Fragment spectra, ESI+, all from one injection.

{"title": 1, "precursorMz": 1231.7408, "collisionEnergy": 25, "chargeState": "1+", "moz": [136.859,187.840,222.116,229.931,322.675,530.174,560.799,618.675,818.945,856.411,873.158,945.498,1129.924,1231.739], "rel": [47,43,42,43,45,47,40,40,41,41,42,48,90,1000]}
Tentative composition C61H105KN10NaO12+. This ion alone may not settle the call. tR 17.4 min.

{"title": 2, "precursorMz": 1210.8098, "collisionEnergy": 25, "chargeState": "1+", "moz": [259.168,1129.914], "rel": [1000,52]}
Tentative composition C61H109N11NaO12+. This scan alone may not settle the call. Confidence 0.70. tR 17.4 min.
Ranked candidates for C61H109N11O12 [M+Na]+: Cyclosporin B, CC=CCC(C)C(O)C1C(=O)NC(C)C(=O)N(C)CC(=O)N(C)C(CC(C)C)C(=O)NC(C(C)C)C(=O)N(C)C(CC(C)C)C(=O)NC(C)C(=O)NC(C)C(=O)N(C)C(CC(C)C)C(=O)N(C)C(CC(C)C)C(=O)N(C)C(C(C)C)C(=O)N1C 0.14; Cyclosporin E, CC=CCC(C)C(O)C1C(=O)NC(CC)C(=O)N(C)CC(=O)N(C)C(CC(C)C)C(=O)NC(C(C)C)C(=O)N(C)C(CC(C)C)C(=O)NC(C)C(=O)NC(C)C(=O)N(C)C(CC(C)C)C(=O)N(C)C(CC(C)C)C(=O)NC(C(C)C)C(=O)N1C 0.05; cyclosporin A metabolite M21, CC=CCC(C)C(O)C1C(=O)NC(CC)C(=O)N(C)CC(=O)NC(CC(C)C)C(=O)NC(C(C)C)C(=O)N(C)C(CC(C)C)C(=O)NC(C)C(=O)NC(C)C(=O)N(C)C(CC(C)C)C(=O)N(C)C(CC(C)C)C(=O)N(C)C(C(C)C)C(=O)N1C 0.03; other 0.78
Peaks: 259.168 C17H23O2+

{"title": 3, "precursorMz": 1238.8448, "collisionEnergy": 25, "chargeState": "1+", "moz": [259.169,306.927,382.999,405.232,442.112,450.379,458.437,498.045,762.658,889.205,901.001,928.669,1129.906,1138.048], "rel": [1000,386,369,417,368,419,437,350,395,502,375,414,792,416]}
[M+Na]+ of C63H113N11O12; a weak lead is CC=CCC(C)C(O)C1C(=O)NC(CC)C(=O)N(C)C(C)C(=O)N(C)C(CC(C)C)C(=O)NC(C(C)C)C(=O)N(C)C(CC(C)C)C(=O)NC(C)C(=O)NC(C)C(=O)N(C)C(CC(C)C)C(=O)N(C)C(CC(C)C)C(=O)N(C)C(C(C)C)C(=O)N1C or something close to it. Class: Peptidomimetics. Confidence 0.52. tR 17.6 min.
Ranked candidates for C63H113N11O12 [M+Na]+: Alisporivir, CC=CCC(C)C(O)C1C(=O)NC(CC)C(=O)N(C)C(C)C(=O)N(CC)C(C(C)C)C(=O)NC(C(C)C)C(=O)N(C)C(CC(C)C)C(=O)NC(C)C(=O)NC(C)C(=O)N(C)C(CC(C)C)C(=O)N(C)C(CC(C)C)C(=O)N(C)C(C(C)C)C(=O)N1C 0.30; CC=CCC(C)C(O)C1C(=O)NC(CC)C(=O)N(C)C(C)C(=O)N(C)C(CC(C)C)C(=O)NC(C(C)C)C(=O)N(C)C(CC(C)C)C(=O)NC(C)C(=O)NC(C)C(=O)N(C)C(CC(C)C)C(=O)N(C)C(CC(C)C)C(=O)N(C)C(C(C)C)C(=O)N1C 0.12; CC=CCC(C)C(O)C1C(=O)NC(CC)C(=O)N(C)CC(=O)N(C)C(CC(C)C)C(=O)NC(C(C)C)C(=O)N(C)C(CC(C)C)C(=O)NC(C)C(=O)N(C)C(C)C(=O)N(C)C(CC(C)C)C(=O)N(C)C(CC(C)C)C(=O)N(C)C(C(C)C)C(=O)N1C 0.07; Cyclosporin D, CC=CCC(C)C(O)C1C(=O)NC(C(C)C)C(=O)N(C)CC(=O)N(C)C(CC(C)C)C(=O)NC(C(C)C)C(=O)N(C)C(CC(C)C)C(=O)NC(C)C(=O)NC(C)C(=O)N(C)C(CC(C)C)C(=O)N(C)C(CC(C)C)C(=O)N(C)C(C(C)C)C(=O)N1C 0.06; Cyclosporin G, CC=CCC(C)C(O)C1C(O)=NC(CCC)C(=O)N(C)CC(=O)N(C)C(CC(C)C)C(O)=NC(C(C)C)C(=O)N(C)C(CC(C)C)C(O)=NC(C)C(O)=NC(C)C(=O)N(C)C(CC(C)C)C(=O)N(C)C(CC(C)C)C(=O)N(C)C(C(C)C)C(=O)N1C 0.05; other 0.40
Peaks: 259.169 C17H23O2+

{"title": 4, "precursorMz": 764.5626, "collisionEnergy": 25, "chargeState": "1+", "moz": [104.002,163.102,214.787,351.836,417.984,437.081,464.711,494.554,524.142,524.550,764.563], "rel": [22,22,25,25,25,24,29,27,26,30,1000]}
Tentative composition C42H79NNaO9+. This ion alone may not settle the call. tR 17.7 min.

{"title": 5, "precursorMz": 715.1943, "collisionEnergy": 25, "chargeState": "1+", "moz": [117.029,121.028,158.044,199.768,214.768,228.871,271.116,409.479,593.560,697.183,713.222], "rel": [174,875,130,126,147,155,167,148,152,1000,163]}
Mass differences fit H2O to 697.183. Formula candidates: C28H40KN2O17+ 0.84. If right, neutral C28H40N2O17, [M+K]+. Under C28H40KN2O17+: fragments: 697.183 C28H38KN2O16+, 271.116 C13H19O6+, 158.044 C6H8NO4+, 121.028 C7H5O2+, 117.029 C3H5N2O3+. tR 17.7 min.

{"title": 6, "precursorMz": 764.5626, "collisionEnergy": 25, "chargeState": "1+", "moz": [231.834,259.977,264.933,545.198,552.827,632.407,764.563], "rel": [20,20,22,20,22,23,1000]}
Tentative composition C42H79NNaO9+. This ion alone may not settle the call. tR 17.7 min.

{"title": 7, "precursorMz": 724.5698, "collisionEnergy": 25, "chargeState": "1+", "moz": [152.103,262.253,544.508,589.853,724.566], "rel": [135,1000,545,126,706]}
Composition C42H78NO8+; not identified further. This scan alone may not settle the call. tR 17.8 min.

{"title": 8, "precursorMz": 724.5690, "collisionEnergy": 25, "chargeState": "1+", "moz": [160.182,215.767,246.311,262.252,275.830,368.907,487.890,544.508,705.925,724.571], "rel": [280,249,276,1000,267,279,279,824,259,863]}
Composition C42H78NO8+; not identified further. This scan alone may not settle the call. tR 17.8 min.

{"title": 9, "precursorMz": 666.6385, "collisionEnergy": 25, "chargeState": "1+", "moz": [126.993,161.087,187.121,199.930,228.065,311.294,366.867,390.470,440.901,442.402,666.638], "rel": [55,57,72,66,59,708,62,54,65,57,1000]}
Tentative composition C42H84NO4+. tR 18.1 min.

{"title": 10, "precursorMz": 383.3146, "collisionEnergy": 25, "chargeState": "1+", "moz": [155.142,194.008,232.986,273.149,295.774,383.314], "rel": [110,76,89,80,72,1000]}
Tentative composition C23H43O4+. tR 18.1 min.

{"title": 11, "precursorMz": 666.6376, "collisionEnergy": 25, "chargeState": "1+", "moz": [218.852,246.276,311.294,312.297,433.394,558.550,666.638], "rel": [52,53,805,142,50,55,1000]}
Tentative composition C42H84NO4+. tR 18.2 min.

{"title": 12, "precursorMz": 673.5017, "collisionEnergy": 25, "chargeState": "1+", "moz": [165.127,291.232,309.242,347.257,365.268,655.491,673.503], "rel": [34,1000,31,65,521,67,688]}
Composition C41H69O7+; not identified further. tR 18.5 min.

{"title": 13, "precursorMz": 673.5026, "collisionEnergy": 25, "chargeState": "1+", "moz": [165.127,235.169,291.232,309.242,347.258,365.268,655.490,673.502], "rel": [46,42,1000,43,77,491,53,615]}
Composition C41H69O7+; not identified further. tR 18.5 min.

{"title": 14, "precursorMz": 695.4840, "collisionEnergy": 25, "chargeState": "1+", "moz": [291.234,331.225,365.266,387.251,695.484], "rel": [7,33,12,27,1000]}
Tentative composition C41H68NaO7+. Class: Fatty Acyls. Confidence 0.61. tR 18.6 min.
Ranked candidates for C41H68O7 [M+Na]+: CCCCCc1cc(C)c(CCCCCCCCC(=O)OC(CO)COC(=O)CCCCCCCCCCc2oc(CCC)cc2C)o1 0.08; CCCCCc1cc(C)c(CCCCCCCCC(=O)OCC(CO)OC(=O)CCCCCCCCc2oc(CCCCC)cc2C)o1 0.03; other 0.89
Peaks: 331.225 C21H31O3+; 365.266 C22H37O4+; 387.251 C24H35O4+; 695.484 C41H68NaO7+ precursor

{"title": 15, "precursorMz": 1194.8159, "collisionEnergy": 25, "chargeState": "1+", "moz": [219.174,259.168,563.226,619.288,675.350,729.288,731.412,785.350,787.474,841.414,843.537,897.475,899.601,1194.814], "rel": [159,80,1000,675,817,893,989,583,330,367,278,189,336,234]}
Tentative composition C73H112NO12+. Confidence 0.35. tR 18.6 min.
Peaks: 219.174 C15H23O+; 259.168 C17H23O2+; 675.350 C40H51O9+; 729.288 C41H45O12+; 731.412 C44H59O9+; 785.350 C45H53O12+; 787.474 C48H67O9+; 841.414 C49H61O12+; 843.537 C52H75O9+; 897.475 C53H69O12+; 899.601 C56H83O9+; 1194.814 C73H112NO12+ precursor

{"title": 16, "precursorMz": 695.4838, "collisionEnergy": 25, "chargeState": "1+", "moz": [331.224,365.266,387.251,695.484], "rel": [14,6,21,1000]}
Tentative composition C41H68NaO7+. Class: Fatty Acyls. Confidence 0.61. tR 18.7 min.
Ranked candidates for C41H68O7 [M+Na]+: CCCCCc1cc(C)c(CCCCCCCCC(=O)OC(CO)COC(=O)CCCCCCCCCCc2oc(CCC)cc2C)o1 0.08; CCCCCc1cc(C)c(CCCCCCCCC(=O)OCC(CO)OC(=O)CCCCCCCCc2oc(CCCCC)cc2C)o1 0.03; other 0.89
Peaks: 331.224 C21H31O3+; 365.266 C22H37O4+; 387.251 C24H35O4+; 695.484 C41H68NaO7+ precursor

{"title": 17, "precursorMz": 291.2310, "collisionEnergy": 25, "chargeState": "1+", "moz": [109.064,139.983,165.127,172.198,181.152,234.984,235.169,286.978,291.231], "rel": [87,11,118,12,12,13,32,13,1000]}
C19H31O2+; most likely C19H30O2 as [M+H]+. No structure assigned. Confidence 0.81. tR 18.8 min.
Peaks: 109.064 C7H9O+; 165.127 C11H17O+; 235.169 C15H23O2+ (C4H8 lost); 291.231 C19H31O2+ precursor

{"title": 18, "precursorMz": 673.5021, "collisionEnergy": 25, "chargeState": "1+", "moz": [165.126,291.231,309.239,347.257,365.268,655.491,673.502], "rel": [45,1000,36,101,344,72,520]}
[M+H]+ of C41H68O7; best candidate, uncertain: CCCCCc1cc(C)c(CCCCCCCCC(=O)OCC(CO)OC(=O)CCCCCCCCc2oc(CCCCC)cc2C)o1. Class: Fatty Acyls. Confidence 0.51. tR 18.9 min.
Ranked candidates for C41H68O7 [M+H]+: CCCCCc1cc(C)c(CCCCCCCCC(=O)OCC(CO)OC(=O)CCCCCCCCc2oc(CCCCC)cc2C)o1 0.51; CCCCCc1cc(C)c(CCCCCCCCC(=O)OCC(CO)OC(=O)CCCCCCCCCCc2oc(CCC)cc2C)o1 0.16; CCCCCc1cc(C)c(CCCCCCCCC(=O)OC(CO)COC(=O)CCCCCCCCCCc2oc(CCC)cc2C)o1 0.03; other 0.30
Peaks: 165.126 C11H17O+; 291.231 C19H31O2+; 347.257 C22H35O3+; 365.268 C22H37O4+; 655.491 C41H67O6+ (H2O lost); 673.502 C41H69O7+ precursor

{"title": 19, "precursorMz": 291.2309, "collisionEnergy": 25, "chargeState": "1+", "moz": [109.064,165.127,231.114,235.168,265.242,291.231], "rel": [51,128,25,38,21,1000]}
Tentative composition C19H31O2+. Confidence 0.64. tR 18.9 min.
Ranked candidates for C19H30O2 [M+H]+: p-Tolyl laurate, CCCCCCCCCCCC(=O)Oc1ccc(C)cc1 0.19; other 0.81
Peaks: 109.064 C7H9O+; 165.127 C11H17O+; 235.168 C15H23O2+ (C4H8 lost); 291.231 C19H31O2+ precursor

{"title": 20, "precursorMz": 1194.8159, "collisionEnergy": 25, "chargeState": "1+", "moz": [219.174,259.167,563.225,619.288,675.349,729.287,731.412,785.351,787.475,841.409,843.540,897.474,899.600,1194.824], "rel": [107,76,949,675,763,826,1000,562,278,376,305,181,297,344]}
Tentative composition C73H112NO12+. Confidence 0.35. tR 19.0 min.
Peaks: 219.174 C15H23O+; 259.167 C17H23O2+; 675.349 C40H51O9+; 729.287 C41H45O12+; 731.412 C44H59O9+; 785.351 C45H53O12+; 787.475 C48H67O9+; 843.540 C55H73NO6+•; 897.474 C53H69O12+; 899.600 C56H83O9+; 1194.824 C73H112NO12+ precursor

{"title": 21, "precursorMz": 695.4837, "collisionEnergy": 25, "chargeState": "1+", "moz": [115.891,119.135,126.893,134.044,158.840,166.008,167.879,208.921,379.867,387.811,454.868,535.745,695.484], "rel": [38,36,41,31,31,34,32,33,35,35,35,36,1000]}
Composition C41H68NaO7+; not identified further. This ion alone may not settle the call. tR 19.0 min.

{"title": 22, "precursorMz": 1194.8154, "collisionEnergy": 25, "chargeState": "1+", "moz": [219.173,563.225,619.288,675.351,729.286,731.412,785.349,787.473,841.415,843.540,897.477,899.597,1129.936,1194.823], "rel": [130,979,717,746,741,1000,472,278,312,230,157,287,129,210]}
Tentative composition C73H112NO12+. Confidence 0.35. tR 19.0 min.
Peaks: 219.173 C15H23O+; 675.351 C40H51O9+; 729.286 C41H45O12+; 731.412 C44H59O9+; 785.349 C45H53O12+; 787.473 C48H67O9+; 843.540 C55H73NO6+•; 899.597 C56H83O9+; 1194.823 C73H112NO12+ precursor

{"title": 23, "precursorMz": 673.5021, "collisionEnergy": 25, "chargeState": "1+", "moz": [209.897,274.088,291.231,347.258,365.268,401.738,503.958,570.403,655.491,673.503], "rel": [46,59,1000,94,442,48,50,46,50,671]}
[M+H]+ of C41H68O7; best candidate, uncertain: CCCCCc1cc(C)c(CCCCCCCCC(=O)OCC(CO)OC(=O)CCCCCCCCc2oc(CCCCC)cc2C)o1. Class: Fatty Acyls. Confidence 0.50. tR 19.0 min.
Ranked candidates for C41H68O7 [M+H]+: CCCCCc1cc(C)c(CCCCCCCCC(=O)OCC(CO)OC(=O)CCCCCCCCc2oc(CCCCC)cc2C)o1 0.50; CCCCCc1cc(C)c(CCCCCCCCC(=O)OCC(CO)OC(=O)CCCCCCCCCCc2oc(CCC)cc2C)o1 0.16; CCCCCc1cc(C)c(CCCCCCCCC(=O)OC(CO)COC(=O)CCCCCCCCCCc2oc(CCC)cc2C)o1 0.03; other 0.31
Peaks: 291.231 C19H31O2+; 365.268 C22H37O4+; 655.491 C41H67O6+ (H2O lost); 673.503 C41H69O7+ precursor

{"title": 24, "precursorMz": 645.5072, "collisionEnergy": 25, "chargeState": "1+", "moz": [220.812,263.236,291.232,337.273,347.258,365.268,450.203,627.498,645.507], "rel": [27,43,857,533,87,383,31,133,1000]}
C40H69O6+; most likely C40H68O6 as [M+H]+. No structure assigned. tR 19.1 min.

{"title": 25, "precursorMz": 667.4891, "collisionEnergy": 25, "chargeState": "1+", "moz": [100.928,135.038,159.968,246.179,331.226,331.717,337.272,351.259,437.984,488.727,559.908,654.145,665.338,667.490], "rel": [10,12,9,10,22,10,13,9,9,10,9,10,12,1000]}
Tentative composition C40H68NaO6+. This ion alone may not settle the call. tR 19.1 min.

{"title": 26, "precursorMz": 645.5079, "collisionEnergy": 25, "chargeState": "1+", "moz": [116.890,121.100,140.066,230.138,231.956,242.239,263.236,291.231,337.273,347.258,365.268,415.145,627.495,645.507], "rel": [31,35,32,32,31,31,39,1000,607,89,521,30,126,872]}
C40H69O6+; most likely C40H68O6 as [M+H]+. No structure assigned. Confidence 0.73. tR 19.2 min.
Peaks: 291.231 C19H31O2+; 365.268 C22H37O4+; 627.495 C40H67O5+ (H2O lost); 645.507 C40H69O6+ precursor

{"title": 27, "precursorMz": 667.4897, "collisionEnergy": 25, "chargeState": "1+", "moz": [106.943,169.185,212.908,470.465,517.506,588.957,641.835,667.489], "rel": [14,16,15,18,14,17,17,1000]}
Tentative composition C40H68NaO6+. This ion alone may not settle the call. tR 19.2 min.

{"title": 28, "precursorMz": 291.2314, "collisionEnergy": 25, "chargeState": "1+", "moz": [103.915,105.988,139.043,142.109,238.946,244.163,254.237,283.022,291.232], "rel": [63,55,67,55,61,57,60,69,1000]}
Composition C19H31O2+; not identified further. This scan alone may not settle the call. tR 19.3 min.

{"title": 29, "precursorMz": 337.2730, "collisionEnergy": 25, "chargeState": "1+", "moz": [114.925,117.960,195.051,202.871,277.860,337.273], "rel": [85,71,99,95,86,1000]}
Tentative composition C21H37O3+. tR 19.5 min.

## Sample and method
Species: Hevea pauciflora
Mass spectrometer: Thermo LTQ XL
Study design: Latex lipidomes of six Hevea species and varieties were compared to find lipid differences that may underlie latex properties. H. brasiliensis was compared with related Hevea species, using three biological replicates per sample.
Sample: material: latex; method: positive mode, reversed phase C18; chromatography: Reversed phase; CERI L-column3 C18 Metal-Free column (100 x 2mm, 2µm); sample source: Latex; species: H. pauciflora
Project: Comprehensive lipidomic analysis of six Hevea species and varieties related to latex biosynthesis
Repository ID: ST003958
